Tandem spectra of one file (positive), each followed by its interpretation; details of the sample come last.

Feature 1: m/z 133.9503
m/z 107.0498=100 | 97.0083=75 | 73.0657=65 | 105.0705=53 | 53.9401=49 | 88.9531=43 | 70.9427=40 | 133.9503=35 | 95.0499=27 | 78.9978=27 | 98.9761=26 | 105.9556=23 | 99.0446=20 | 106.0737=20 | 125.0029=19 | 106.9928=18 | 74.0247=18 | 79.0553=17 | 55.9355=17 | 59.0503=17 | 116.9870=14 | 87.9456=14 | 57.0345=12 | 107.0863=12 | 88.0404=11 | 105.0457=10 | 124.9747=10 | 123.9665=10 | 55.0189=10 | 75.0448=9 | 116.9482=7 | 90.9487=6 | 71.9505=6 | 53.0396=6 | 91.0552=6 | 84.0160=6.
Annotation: Precursor loses CO to 105.9556, CH2O2 to 87.9456. Elutes at 6.4 min.

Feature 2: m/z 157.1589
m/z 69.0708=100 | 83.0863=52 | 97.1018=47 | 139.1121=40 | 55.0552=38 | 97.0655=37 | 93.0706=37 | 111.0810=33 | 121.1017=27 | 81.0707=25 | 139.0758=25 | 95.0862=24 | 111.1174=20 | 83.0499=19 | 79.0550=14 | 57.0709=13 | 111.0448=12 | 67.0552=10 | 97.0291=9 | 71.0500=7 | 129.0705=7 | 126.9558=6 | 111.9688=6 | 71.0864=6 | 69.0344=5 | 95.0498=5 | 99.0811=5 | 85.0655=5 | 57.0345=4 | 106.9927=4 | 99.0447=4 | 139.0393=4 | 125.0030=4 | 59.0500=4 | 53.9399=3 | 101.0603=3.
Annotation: Precursor loses C2H6O to 111.1174. Fragment formulas: 97.1018 C7H13+, 83.0863 C6H11+, 69.0708 C5H9+, 55.0552 C4H7+. Likely formula C10H20O ([M+H]+, ion C10H21O+). Elutes at 6.4 min.

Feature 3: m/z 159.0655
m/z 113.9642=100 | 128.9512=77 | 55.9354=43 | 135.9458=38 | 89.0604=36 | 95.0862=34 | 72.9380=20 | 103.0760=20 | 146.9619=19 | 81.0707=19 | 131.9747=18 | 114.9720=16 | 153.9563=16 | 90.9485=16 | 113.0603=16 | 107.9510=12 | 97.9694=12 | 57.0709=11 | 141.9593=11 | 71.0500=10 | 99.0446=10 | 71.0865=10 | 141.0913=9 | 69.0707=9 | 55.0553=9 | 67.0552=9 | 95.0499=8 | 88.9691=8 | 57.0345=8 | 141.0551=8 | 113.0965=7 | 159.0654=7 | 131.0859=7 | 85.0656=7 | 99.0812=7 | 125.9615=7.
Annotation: Precursor loses CH2O2 to 113.0603. Likely formula C7H10O4 ([M+H]+, ion C7H11O4+). Much of the strong signal is not assigned to this ion. Elutes at 6.4 min.

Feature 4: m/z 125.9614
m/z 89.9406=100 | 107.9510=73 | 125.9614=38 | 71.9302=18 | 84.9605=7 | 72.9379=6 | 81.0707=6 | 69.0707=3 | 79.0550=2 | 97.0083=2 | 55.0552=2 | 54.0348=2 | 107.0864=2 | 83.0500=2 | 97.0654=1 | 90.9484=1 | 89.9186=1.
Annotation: Likely inorganic or metal-containing ion. Elutes at 6.5 min.

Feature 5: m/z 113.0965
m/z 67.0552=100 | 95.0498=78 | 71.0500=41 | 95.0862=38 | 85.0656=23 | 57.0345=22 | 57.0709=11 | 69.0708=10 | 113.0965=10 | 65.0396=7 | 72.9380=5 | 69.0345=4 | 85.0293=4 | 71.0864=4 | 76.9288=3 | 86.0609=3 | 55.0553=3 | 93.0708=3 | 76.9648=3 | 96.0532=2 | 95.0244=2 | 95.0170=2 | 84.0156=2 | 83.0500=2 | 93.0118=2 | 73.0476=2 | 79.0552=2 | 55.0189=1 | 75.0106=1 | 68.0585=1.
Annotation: Precursor loses H2O to 95.0862, C2H4 to 85.0656, C3H6 to 71.0500, C2H6O to 67.0552. Likely formula C7H12O ([M+H]+, ion C7H13O+). Elutes at 6.4 min.
Ranked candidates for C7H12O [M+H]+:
- 4-Heptenal, CCC=CCCC=O, p=0.08
- 1-Hepten-3-one, C=CC(=O)CCCC, p=0.04
- 3-ethylpenta-1,4-dien-3-ol, C=CC(O)(C=C)CC, p=0.04
- 1,6-Heptadien-4-ol, C=CCC(O)CC=C, p=0.03
- something else, p=0.81

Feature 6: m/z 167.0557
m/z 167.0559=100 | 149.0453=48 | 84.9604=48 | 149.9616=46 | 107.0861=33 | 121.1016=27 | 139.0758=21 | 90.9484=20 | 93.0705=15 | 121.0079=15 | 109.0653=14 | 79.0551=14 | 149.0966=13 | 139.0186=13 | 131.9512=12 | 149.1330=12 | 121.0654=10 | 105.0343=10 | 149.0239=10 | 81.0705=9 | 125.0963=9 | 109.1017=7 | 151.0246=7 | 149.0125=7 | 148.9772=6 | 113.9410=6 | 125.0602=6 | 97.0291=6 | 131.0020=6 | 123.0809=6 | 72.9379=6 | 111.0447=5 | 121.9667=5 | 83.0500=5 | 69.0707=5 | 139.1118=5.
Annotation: Precursor loses H2O to 149.0453. Elutes at 6.4 min.

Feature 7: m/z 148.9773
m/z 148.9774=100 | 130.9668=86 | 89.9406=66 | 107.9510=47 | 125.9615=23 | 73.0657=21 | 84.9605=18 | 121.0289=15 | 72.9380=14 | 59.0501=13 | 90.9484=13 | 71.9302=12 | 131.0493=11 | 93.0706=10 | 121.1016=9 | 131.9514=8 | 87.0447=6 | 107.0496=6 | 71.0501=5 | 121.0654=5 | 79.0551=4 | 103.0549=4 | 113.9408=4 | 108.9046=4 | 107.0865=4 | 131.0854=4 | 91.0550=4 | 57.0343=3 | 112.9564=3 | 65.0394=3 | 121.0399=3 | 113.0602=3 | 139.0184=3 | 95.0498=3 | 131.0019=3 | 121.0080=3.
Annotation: Probably not a sample metabolite as such: iron adduct ion, FeC2H7NO3+. Elutes at 6.4 min.

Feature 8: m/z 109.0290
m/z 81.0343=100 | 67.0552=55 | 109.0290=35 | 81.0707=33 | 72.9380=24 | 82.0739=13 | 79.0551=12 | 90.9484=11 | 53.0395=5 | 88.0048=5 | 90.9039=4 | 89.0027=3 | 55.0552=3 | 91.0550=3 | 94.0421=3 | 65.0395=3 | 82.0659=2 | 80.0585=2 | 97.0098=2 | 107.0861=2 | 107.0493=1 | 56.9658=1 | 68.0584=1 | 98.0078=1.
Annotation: Precursor loses CO to 81.0343. Peaks explained: 81.0343 C5H5O+, 53.0395 C4H5+. Ion formula C6H5O2+; adduct and structure open. Elutes at 6.4 min.

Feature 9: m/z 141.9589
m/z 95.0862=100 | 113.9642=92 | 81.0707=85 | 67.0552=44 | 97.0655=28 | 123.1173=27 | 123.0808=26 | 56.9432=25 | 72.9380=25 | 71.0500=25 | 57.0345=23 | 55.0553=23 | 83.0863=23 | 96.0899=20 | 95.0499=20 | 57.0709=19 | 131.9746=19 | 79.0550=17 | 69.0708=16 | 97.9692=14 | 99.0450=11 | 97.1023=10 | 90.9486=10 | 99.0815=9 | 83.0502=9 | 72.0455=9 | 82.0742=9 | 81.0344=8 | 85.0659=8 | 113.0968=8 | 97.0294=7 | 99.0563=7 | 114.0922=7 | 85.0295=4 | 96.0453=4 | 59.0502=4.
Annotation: Probably not a sample metabolite as such: iron adduct ion, FeC3H4NO2+. Elutes at 6.4 min.

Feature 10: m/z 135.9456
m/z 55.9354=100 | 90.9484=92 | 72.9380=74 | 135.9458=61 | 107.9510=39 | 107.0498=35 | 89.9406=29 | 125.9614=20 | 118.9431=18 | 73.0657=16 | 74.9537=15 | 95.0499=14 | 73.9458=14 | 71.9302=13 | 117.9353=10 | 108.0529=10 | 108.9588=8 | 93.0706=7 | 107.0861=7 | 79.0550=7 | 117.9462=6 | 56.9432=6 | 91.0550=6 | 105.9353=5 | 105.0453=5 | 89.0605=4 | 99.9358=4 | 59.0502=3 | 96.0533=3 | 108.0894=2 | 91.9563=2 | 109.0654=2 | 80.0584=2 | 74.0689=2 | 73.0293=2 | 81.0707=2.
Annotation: Likely inorganic or metal-containing ion. Elutes at 6.4 min.

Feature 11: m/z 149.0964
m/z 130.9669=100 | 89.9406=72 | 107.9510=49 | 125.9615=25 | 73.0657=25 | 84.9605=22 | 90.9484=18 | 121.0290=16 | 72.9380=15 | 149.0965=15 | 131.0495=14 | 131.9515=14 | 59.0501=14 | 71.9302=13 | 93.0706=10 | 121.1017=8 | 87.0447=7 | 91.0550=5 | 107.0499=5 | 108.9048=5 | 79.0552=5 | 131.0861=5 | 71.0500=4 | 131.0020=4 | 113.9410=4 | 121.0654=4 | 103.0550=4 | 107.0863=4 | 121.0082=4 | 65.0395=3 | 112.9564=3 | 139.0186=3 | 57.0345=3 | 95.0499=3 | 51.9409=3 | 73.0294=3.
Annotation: Best ion formula, uncertain: C10H13O+. This ion alone may not settle the call. Much of the strong signal is not assigned to this ion. Elutes at 6.4 min.

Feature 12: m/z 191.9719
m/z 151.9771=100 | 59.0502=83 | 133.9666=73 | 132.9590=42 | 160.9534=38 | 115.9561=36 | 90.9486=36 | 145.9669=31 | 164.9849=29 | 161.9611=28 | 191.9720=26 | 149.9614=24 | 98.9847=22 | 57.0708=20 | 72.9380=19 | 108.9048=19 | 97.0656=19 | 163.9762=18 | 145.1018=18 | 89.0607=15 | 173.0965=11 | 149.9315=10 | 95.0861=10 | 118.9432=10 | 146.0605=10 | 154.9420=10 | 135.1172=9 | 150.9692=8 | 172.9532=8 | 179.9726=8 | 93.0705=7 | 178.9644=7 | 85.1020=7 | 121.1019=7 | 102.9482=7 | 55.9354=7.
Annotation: Likely inorganic or metal-containing ion. Elutes at 6.4 min.

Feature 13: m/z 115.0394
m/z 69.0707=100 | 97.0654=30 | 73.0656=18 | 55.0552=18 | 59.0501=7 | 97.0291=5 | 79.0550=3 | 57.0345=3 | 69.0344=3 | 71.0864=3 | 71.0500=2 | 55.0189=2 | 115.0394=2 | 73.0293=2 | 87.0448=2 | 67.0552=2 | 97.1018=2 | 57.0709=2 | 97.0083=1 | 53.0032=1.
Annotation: Ion formula C5H7O3+; adduct and structure open. A better scan would help confirm this. Much of the strong signal is not assigned to this ion. Elutes at 6.4 min.

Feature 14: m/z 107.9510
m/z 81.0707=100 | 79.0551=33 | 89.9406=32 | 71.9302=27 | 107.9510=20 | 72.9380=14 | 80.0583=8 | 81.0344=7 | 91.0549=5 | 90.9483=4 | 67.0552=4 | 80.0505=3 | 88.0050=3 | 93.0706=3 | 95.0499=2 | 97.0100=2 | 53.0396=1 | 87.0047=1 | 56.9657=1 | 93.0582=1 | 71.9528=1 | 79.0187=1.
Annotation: Probably not a sample metabolite as such: iron adduct ion, FeH4O3+. Elutes at 6.5 min.

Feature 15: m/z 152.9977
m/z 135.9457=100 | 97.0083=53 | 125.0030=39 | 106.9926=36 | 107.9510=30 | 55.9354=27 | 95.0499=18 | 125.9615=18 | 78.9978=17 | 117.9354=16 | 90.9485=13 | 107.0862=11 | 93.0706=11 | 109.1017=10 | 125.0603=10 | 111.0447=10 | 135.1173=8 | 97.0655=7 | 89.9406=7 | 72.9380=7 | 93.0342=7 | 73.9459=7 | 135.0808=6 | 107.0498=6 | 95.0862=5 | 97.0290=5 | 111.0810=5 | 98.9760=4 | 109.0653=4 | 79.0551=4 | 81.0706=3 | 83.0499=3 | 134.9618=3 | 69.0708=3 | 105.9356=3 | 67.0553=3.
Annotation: Probably not a sample metabolite as such: iron adduct ion, FeC4H10ONa+. Elutes at 6.4 min.

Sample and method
Source given for the study: C57BL/6
MS platform: Q-Exactive
Study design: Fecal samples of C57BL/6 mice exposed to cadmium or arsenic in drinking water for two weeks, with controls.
Method: nanoLC Q-Exactive positive DDA
Title: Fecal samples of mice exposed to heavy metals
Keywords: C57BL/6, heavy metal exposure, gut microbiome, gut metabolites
